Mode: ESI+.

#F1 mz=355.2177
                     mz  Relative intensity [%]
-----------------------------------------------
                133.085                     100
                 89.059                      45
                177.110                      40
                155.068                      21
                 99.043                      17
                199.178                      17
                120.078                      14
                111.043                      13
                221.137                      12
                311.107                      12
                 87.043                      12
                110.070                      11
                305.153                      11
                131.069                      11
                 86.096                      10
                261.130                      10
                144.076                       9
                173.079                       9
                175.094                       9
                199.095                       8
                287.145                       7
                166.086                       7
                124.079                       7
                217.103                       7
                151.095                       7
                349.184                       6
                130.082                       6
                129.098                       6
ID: By mass alone: 144.076 C5H10N3O2+, 89.059 C4H9O2+, 87.043 C4H7O2+, 86.096 C5H12N+. Commonly read as 89.059 (polyethylene glycol unit), though other structures fit. Observed at 217 s.

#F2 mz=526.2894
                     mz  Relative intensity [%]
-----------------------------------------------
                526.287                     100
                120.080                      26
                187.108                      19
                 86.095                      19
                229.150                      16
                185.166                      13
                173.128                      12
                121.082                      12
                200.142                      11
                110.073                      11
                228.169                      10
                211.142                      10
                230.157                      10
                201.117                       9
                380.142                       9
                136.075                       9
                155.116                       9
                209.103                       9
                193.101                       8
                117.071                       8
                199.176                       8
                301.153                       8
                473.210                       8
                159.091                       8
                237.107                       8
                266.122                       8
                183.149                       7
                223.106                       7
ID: By mass alone: 159.091 C10H11N2+, 120.080 C8H10N+, 117.071 C9H9+. Commonly read as 159.091 (tryptophan immonium), 120.080 (phenylalanine immonium), though other structures fit. Observed at 205 s.

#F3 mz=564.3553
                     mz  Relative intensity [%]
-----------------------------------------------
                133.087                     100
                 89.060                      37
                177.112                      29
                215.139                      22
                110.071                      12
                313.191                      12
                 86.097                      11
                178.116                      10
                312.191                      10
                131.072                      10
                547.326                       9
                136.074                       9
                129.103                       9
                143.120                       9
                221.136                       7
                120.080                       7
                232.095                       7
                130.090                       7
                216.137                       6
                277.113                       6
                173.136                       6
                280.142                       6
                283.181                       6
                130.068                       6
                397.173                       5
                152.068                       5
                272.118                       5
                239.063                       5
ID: The ion is C24H54NO13+. Observed at 207 s.

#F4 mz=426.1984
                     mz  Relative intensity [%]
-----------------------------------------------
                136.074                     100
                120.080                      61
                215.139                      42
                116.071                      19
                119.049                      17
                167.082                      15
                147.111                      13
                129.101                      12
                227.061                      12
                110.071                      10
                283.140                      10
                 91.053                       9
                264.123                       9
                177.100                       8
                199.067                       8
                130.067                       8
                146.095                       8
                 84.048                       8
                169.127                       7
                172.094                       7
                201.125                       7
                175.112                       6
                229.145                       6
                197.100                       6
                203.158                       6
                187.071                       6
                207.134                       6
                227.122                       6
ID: By mass alone: 147.111 C6H15N2O2+, 146.095 C10H12N+, 120.080 C8H10N+, 116.071 C5H10NO2+, 91.053 C7H7+. Commonly read as 120.080 (phenylalanine immonium), though other structures fit. Observed at 203 s.

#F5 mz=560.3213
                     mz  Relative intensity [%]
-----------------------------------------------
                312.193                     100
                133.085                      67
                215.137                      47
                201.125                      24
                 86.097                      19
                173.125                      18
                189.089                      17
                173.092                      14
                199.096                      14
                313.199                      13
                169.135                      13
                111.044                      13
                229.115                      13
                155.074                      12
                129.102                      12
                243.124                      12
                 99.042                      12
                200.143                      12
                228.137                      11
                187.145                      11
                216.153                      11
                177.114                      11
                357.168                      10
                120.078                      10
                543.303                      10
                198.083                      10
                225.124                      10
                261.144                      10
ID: Tentative composition C24H50NO13+. A better scan would help confirm this. Much of the strong signal is not assigned to this ion. Observed at 201 s.

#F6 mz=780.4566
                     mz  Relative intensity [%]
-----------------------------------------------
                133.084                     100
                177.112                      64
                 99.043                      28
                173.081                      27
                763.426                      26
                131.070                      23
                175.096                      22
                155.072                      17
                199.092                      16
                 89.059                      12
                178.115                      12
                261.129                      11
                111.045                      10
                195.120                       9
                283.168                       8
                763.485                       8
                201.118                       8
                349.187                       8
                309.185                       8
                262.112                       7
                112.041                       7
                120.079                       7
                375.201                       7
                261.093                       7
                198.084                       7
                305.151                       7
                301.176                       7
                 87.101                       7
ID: By mass alone: 111.045 C6H7O2+, 89.059 C4H9O2+. Observed at 218 s.

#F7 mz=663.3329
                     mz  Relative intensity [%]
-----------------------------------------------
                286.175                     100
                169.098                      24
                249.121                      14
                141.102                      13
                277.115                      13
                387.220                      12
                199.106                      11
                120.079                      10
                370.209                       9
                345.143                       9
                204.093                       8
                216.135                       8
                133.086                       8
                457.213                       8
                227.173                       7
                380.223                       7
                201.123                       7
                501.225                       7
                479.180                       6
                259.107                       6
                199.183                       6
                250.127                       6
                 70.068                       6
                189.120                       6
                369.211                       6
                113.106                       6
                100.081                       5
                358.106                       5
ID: Ion C31H47N6O10+, likely [M+H]+ of C31H46N6O10; structure open. Class: Polypeptides. A better scan would help confirm this. Observed at 209 s.
Assigned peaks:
- m/z 133.086 C6H13O3+
- m/z 141.102 C7H13N2O+
- m/z 199.106 C7H13N5O2+•
- m/z 201.123 C9H17N2O3+
- m/z 259.107 C14H15N2O3+
- m/z 286.175 C13H24N3O4+
- m/z 370.209 C16H28N5O5+
- m/z 380.223 C24H30NO3+
- m/z 457.213 C28H29N2O4+
Structure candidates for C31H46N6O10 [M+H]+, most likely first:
- 0.13 CC(NC(=O)C1CCCN1C(=O)C(NC(=O)C(Cc1ccccc1)NC(=O)C(N)CCC(=O)O)C(C)O)C(=O)NC(C(=O)O)C(C)C (in silico)
- 0.87 something else

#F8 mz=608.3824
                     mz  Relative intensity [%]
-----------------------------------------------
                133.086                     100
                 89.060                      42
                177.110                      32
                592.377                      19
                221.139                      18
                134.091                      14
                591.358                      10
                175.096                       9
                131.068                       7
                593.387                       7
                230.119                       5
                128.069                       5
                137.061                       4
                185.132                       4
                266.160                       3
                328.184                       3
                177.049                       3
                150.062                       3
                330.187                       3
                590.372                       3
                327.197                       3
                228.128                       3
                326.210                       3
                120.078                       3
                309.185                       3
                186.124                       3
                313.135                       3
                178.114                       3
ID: Likely HO-PEG13-OH, OCCOCCOCCOCCOCCOCCOCCOCCOCCOCCOCCOCCOCCO (C26H54O14, [M+NH4]+). A better scan would help confirm this. Observed at 213 s.
Assigned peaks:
- m/z 89.060 C4H9O2+ from *CCOCCO
- m/z 133.086 C6H13O3+ from *CCOCCOCCO
- m/z 175.096 C8H15O4+
- m/z 185.132 C14H17+
- m/z 221.139 C10H21O5+ from *CCOCCOCCOCCOCCO
- m/z 591.358 C26H55O14+ loss of NH3
Structure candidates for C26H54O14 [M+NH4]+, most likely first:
- 0.79 HO-PEG13-OH, OCCOCCOCCOCCOCCOCCOCCOCCOCCOCCOCCOCCOCCO
- 0.21 something else

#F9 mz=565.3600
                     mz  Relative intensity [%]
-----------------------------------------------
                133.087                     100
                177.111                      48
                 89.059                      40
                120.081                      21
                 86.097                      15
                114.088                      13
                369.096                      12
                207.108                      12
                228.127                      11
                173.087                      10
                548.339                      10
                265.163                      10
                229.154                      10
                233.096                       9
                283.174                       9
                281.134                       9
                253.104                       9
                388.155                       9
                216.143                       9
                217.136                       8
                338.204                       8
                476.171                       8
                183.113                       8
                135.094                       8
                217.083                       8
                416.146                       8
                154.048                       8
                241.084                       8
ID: Tentative composition C24H54NO13+. The selected precursor is its M+1 isotope peak. Observed at 205 s.

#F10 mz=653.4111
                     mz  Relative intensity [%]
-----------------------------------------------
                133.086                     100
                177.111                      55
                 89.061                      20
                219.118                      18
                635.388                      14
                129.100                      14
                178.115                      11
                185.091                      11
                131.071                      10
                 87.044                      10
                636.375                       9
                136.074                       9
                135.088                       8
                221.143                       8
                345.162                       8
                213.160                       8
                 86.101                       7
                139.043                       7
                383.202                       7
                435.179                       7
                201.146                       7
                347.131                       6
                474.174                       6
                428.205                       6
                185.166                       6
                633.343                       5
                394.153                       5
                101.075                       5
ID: Likely HO-PEG14-OH, OCCOCCOCCOCCOCCOCCOCCOCCOCCOCCOCCOCCOCCOCCO (C28H58O15, [M+NH4]+). Class: Organooxygen compounds. The selected precursor is its M+1 isotope peak. Observed at 211 s.

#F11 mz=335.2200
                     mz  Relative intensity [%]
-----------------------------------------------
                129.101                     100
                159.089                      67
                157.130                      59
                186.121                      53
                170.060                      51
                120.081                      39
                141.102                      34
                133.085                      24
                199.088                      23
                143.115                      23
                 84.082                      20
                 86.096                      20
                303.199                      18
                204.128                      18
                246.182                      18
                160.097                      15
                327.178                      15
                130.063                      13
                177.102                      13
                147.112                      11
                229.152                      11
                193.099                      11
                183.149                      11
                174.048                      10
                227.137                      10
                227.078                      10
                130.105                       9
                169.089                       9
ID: By mass alone: 147.112 C6H15N2O2+, 141.102 C7H13N2O+, 120.081 C8H10N+, 86.096 C5H12N+. Commonly read as 120.081 (phenylalanine immonium), 86.096 (leucine or isoleucine immonium), though other structures fit. Observed at 217 s.

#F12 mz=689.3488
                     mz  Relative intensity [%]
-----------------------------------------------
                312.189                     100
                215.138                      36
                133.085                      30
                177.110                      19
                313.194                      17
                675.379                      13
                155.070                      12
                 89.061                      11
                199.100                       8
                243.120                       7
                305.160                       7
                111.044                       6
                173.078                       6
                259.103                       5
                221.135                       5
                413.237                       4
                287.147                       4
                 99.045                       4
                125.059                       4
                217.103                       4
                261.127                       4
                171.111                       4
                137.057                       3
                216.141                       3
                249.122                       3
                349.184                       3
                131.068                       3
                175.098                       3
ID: Ion C33H49N6O10+, likely [M+H]+ of C33H48N6O10; structure open. Class: Polypeptides. A better scan would help confirm this. Observed at 215 s.
Assigned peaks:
- m/z 111.044 C6H7O2+
- m/z 133.085 C6H13O3+
- m/z 155.070 C8H11O3+
- m/z 215.138 C10H19N2O3+
- m/z 221.135 C6H17N6O3+
Structure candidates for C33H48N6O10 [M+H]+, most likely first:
- 0.17 CC(C)C(NC(=O)C1CCCN1C(=O)C1CCCN1C(=O)C(NC(=O)C(Cc1ccccc1)NC(=O)C(N)CCC(=O)O)C(C)O)C(=O)O (in silico)
- 0.83 something else

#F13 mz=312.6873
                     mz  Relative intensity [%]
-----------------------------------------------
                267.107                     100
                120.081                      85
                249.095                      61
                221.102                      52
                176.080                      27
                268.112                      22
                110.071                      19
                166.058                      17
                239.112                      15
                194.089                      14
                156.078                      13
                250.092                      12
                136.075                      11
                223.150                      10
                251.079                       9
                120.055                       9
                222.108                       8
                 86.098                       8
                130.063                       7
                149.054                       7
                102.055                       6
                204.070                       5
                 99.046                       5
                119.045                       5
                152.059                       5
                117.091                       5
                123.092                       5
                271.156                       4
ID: By mass alone: 102.055 C4H8NO2+. Observed at 214 s.

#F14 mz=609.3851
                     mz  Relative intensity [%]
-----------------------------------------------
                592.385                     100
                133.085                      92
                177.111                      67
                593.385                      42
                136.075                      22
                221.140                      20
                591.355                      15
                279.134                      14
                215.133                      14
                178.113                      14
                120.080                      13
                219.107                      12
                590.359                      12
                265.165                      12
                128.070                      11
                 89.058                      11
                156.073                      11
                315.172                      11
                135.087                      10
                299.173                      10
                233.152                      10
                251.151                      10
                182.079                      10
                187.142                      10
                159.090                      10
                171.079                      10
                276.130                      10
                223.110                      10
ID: By mass alone: 120.080 C8H10N+. Observed at 208 s.

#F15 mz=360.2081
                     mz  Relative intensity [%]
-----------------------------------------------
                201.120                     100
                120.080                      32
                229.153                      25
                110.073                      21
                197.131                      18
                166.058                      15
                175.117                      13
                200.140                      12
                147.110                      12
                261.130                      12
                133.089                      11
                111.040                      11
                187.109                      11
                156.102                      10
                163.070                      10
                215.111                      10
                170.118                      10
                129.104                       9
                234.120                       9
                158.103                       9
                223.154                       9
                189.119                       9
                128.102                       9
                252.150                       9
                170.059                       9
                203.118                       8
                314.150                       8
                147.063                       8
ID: By mass alone: 120.080 C8H10N+. Commonly read as 120.080 (phenylalanine immonium), though other structures fit. Observed at 211 s.

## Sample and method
Organisms in the study include: Homo sapiens, Bacteria
Acquired on: Orbitrap Fusion
Preparation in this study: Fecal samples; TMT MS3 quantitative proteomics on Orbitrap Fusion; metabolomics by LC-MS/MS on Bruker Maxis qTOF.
Project: UC Severity Multiomics MSV000082094
